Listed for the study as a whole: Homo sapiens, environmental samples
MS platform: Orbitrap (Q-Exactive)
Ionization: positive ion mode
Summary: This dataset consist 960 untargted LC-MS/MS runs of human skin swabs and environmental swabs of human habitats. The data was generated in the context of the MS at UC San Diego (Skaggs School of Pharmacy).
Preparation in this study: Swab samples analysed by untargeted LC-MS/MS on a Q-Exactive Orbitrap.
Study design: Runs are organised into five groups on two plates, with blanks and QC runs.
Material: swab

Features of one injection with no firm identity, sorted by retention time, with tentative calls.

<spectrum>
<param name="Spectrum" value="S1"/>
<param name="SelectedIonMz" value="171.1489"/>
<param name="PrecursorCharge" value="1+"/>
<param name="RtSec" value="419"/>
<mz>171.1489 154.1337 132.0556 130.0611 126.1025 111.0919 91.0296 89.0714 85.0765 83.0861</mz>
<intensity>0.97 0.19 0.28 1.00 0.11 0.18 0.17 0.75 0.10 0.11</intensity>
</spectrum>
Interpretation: Best ion formula, uncertain: C9H19N2O+. A better scan would help confirm this.

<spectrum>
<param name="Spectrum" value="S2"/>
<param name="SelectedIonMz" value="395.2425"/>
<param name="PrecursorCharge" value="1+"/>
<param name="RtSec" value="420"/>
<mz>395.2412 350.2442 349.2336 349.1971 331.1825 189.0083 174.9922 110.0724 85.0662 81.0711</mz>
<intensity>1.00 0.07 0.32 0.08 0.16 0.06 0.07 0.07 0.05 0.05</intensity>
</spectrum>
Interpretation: Best ion formula, uncertain: C20H36NaO6+. A better scan would help confirm this.

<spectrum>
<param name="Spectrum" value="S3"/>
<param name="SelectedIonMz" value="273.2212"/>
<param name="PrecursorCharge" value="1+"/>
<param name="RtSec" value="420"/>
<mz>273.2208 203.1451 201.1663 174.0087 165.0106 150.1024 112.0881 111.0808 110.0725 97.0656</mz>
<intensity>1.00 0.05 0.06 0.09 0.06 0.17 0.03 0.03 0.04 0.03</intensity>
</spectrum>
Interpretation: Best ion formula, uncertain: C19H29O+. A better scan would help confirm this.

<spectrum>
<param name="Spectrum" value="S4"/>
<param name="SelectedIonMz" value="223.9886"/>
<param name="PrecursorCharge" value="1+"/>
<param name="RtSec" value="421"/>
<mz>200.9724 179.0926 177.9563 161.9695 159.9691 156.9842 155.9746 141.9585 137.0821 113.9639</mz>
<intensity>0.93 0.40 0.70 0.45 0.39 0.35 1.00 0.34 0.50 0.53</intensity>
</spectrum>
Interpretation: Likely inorganic or metal-containing ion. A better scan would help confirm this.

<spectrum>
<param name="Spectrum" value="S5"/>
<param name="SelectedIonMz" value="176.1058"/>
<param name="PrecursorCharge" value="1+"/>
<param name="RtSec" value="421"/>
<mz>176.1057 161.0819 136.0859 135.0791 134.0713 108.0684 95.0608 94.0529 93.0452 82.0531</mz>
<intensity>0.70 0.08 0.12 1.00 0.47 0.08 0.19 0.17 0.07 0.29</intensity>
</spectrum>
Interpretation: Low-mass fragments fit 134.0713 C7H8N3+. No formula scored well. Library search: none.

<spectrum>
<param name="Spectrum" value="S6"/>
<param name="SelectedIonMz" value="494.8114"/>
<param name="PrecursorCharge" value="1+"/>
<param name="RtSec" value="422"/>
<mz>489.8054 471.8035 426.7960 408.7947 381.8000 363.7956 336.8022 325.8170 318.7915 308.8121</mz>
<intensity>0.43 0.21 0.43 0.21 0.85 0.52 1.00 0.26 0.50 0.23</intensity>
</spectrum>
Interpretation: Likely inorganic or metal-containing ion.

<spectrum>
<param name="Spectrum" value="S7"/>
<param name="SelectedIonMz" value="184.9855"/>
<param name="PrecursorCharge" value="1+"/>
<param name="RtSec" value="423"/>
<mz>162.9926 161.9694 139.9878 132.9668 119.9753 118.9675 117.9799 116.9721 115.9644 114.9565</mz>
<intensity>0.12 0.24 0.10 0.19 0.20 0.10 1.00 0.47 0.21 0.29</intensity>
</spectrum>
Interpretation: Likely inorganic or metal-containing ion.

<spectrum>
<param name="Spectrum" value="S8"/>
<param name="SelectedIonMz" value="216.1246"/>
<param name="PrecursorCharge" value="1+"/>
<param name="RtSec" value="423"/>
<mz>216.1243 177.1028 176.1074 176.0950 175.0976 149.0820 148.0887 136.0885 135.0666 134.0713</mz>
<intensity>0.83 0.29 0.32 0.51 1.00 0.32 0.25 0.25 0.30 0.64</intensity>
<annotation>"C11H14N5+ precursor" "" "" "" "C9H11N4+" "C7H9N4+" "" "" "C6H7N4+" "C7H8N3+"</annotation>
</spectrum>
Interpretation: The ion is C11H14N5+. A better scan would help confirm this.

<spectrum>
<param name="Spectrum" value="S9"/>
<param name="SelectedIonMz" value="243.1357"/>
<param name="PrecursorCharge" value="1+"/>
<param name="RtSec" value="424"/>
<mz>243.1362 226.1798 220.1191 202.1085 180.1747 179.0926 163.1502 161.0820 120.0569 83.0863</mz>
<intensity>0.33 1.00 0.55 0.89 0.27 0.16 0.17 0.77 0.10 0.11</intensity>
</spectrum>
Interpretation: The ion is C12H15N6+. This ion alone may not settle the call.

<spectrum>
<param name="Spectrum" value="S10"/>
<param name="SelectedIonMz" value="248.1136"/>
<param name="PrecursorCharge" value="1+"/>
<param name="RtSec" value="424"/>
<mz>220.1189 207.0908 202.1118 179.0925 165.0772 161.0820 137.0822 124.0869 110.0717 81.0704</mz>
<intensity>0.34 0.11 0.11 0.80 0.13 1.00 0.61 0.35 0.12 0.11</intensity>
<annotation>"" "" "" "C8H11N4O+" "C7H9N4O+" "C8H9N4+" "C6H9N4+" "C6H10N3+" "C5H8N3+" "C6H9+"</annotation>
</spectrum>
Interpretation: Best ion formula, uncertain: C11H14N5O2+.

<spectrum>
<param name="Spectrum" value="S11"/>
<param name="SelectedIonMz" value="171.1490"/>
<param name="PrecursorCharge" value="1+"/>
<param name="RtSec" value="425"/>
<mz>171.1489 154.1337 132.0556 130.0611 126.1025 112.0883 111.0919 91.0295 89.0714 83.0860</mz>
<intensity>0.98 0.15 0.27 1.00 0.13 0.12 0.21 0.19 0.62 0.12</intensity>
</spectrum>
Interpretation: Best ion formula, uncertain: C9H19N2O+. A better scan would help confirm this.

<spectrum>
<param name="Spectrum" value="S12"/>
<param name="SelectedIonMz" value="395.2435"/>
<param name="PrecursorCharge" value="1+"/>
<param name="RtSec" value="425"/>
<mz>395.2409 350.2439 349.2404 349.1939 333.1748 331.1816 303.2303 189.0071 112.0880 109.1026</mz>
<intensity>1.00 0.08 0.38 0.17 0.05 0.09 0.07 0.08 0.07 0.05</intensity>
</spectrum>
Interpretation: Neutral losses: CH2O2 to 349.2404. Tentative formulas, best first: C23H31N4O2+ 0.54. Top candidate: [M+H]+ of C23H30N4O2. Assuming C23H31N4O2+: fragment formulas: 349.2404 C22H29N4+, 349.1939 C22H25N2O2+, 331.1816 C22H23N2O+, 112.0880 C5H10N3+. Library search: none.

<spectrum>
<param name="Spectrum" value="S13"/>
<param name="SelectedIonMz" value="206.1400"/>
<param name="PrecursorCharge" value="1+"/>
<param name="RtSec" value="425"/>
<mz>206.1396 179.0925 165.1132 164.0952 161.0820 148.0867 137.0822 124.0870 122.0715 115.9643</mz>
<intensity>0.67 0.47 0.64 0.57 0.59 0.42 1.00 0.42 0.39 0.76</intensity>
<annotation>"C10H16N5+ precursor" "" "C8H13N4+" "" "C8H9N4+" "C8H10N3+" "C6H9N4+" "C6H10N3+" "C6H8N3+" ""</annotation>
</spectrum>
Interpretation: Best ion formula, uncertain: C10H16N5+.

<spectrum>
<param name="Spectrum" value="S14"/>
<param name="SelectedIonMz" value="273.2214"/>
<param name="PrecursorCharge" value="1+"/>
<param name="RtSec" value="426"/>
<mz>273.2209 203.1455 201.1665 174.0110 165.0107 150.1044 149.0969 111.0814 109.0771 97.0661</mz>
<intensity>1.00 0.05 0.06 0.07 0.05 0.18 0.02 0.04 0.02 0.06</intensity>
<annotation>"C19H29O+ precursor" "" "" "" "" "C10H14O+•" "C10H13O+" "C7H11O+" "" "C6H9O+"</annotation>
</spectrum>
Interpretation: Likely formula C19H28O ([M+H]+, ion C19H29O+). A better scan would help confirm this.

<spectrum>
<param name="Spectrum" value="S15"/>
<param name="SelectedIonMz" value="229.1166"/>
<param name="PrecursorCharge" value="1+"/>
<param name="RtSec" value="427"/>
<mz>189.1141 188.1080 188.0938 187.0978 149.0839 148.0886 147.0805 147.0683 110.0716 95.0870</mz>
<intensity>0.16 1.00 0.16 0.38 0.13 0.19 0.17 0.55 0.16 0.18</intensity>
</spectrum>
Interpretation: Low-mass fragments fit 110.0716 C5H8N3+. Commonly read as 110.0716 (histidine immonium), though other structures fit. No formula scored well. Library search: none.

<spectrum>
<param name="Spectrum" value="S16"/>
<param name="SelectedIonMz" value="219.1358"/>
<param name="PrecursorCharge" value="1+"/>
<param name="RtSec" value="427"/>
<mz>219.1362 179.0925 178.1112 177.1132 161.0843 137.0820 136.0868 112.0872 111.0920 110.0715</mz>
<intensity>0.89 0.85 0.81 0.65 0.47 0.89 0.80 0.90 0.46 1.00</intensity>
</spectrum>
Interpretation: The ion is C10H15N6+.

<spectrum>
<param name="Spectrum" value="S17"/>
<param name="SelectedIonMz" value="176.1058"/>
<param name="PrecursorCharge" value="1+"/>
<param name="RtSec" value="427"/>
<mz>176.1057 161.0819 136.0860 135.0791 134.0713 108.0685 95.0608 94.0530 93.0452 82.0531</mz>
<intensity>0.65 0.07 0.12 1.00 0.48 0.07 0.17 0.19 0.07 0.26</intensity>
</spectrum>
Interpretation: Low-mass fragments fit 134.0713 C7H8N3+. No formula scored well. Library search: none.

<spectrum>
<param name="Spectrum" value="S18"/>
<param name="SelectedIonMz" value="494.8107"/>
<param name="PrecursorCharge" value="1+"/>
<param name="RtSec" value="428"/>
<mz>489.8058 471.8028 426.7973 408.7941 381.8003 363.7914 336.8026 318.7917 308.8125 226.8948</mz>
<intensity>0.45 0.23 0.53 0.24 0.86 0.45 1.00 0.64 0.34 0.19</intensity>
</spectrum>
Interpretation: Likely inorganic or metal-containing ion.

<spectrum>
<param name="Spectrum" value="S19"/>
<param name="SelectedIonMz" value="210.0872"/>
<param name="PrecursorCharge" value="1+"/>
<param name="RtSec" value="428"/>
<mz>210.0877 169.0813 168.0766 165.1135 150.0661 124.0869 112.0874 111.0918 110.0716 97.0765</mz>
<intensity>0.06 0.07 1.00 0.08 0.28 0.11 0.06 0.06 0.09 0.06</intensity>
<annotation>"C9H12N3O3+ precursor" "" "C7H10N3O2+" "" "C7H8N3O+" "C6H10N3+" "C5H10N3+" "C6H11N2+" "C5H8N3+" "C5H9N2+"</annotation>
</spectrum>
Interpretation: Best ion formula, uncertain: C9H12N3O3+.

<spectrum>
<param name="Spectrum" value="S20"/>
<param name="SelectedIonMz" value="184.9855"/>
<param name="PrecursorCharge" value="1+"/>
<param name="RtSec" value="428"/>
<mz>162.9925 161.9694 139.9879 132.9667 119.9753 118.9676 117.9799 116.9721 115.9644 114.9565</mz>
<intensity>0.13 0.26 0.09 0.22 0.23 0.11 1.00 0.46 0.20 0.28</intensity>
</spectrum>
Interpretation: Likely inorganic or metal-containing ion.

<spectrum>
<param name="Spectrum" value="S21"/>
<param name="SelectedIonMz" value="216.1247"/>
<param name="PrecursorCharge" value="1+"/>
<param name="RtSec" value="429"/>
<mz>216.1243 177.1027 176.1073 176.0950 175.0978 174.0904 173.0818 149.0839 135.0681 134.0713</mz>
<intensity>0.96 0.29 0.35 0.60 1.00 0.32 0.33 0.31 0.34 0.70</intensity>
<annotation>"C11H14N5+ precursor" "" "C9H12N4+•" "" "C9H11N4+" "C9H10N4+•" "" "" "" "C7H8N3+"</annotation>
</spectrum>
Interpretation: The ion is C11H14N5+. A better scan would help confirm this.

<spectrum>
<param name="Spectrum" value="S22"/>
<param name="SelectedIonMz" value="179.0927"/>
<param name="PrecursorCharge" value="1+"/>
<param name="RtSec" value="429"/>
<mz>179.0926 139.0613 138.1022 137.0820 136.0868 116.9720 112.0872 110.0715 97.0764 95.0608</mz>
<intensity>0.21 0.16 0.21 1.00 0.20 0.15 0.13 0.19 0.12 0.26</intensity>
<annotation>"C8H11N4O+ precursor" "C5H7N4O+" "" "C6H9N4+" "C7H10N3+" "" "C5H10N3+" "C5H8N3+" "C5H9N2+" "C5H7N2+"</annotation>
</spectrum>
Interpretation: Likely formula C8H10N4O ([M+H]+, ion C8H11N4O+).

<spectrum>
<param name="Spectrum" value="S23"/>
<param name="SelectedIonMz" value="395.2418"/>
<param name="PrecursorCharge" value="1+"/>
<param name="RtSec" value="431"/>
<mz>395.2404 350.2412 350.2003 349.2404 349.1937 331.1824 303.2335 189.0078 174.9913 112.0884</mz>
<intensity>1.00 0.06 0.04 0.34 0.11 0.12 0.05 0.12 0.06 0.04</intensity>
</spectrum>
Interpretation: Best ion formula, uncertain: C20H36NaO6+. A better scan would help confirm this.

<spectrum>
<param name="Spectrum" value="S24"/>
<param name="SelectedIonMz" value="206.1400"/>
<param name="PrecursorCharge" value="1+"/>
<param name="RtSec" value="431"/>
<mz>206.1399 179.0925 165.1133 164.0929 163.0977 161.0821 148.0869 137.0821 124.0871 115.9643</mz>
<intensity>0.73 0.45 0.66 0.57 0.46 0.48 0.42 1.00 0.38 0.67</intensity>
<annotation>"C10H16N5+ precursor" "" "C8H13N4+" "C7H10N5+" "C8H11N4+" "C8H9N4+" "C8H10N3+" "C6H9N4+" "C6H10N3+" ""</annotation>
</spectrum>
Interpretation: Best ion formula, uncertain: C10H16N5+.

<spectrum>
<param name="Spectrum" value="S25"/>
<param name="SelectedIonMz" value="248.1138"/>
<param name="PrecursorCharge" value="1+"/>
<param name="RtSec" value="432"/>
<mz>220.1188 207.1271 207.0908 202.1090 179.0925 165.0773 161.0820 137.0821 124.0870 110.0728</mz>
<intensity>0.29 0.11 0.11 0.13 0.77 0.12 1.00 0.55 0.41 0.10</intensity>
<annotation>"" "" "" "C10H12N5+" "C8H11N4O+" "C7H9N4O+" "C8H9N4+" "C6H9N4+" "C6H10N3+" ""</annotation>
</spectrum>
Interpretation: Best ion formula, uncertain: C11H14N5O2+.

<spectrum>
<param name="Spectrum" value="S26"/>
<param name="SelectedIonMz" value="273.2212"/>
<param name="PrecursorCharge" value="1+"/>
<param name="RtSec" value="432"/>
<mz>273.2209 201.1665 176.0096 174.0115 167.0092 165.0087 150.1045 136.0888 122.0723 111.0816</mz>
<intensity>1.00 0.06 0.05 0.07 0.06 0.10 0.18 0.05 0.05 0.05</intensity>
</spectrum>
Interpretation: Best ion formula, uncertain: C19H29O+. A better scan would help confirm this.

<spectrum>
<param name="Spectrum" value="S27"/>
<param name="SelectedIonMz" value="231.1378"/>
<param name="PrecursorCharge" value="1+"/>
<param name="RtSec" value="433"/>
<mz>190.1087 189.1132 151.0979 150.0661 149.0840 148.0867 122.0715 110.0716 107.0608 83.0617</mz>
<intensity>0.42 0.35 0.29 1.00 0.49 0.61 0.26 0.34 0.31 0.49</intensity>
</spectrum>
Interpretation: Low-mass fragments fit 110.0716 C5H8N3+. Commonly read as 110.0716 (histidine immonium), though other structures fit. No formula scored well. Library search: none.

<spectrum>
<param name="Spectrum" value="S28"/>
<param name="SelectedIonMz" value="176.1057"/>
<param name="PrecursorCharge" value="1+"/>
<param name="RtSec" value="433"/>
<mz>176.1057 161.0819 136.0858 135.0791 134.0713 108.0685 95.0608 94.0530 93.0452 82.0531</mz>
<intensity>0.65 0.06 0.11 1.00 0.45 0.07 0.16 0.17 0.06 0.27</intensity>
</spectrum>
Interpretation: Low-mass fragments fit 134.0713 C7H8N3+. No formula scored well. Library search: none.

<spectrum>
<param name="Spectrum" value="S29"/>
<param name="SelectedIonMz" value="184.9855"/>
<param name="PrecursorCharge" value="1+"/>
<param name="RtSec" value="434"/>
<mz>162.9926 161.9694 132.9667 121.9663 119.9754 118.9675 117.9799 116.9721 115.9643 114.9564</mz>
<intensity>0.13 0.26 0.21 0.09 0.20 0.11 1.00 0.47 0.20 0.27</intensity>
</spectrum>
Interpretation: Likely inorganic or metal-containing ion.

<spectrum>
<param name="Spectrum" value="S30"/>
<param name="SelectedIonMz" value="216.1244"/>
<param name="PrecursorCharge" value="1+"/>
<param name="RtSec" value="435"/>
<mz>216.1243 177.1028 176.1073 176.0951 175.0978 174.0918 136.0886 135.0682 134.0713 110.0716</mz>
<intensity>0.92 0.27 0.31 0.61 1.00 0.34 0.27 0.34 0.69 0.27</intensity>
<annotation>"C11H14N5+ precursor" "" "C9H12N4+•" "" "C9H11N4+" "" "" "" "C7H8N3+" "C5H8N3+"</annotation>
</spectrum>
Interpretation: The ion is C11H14N5+. A better scan would help confirm this.
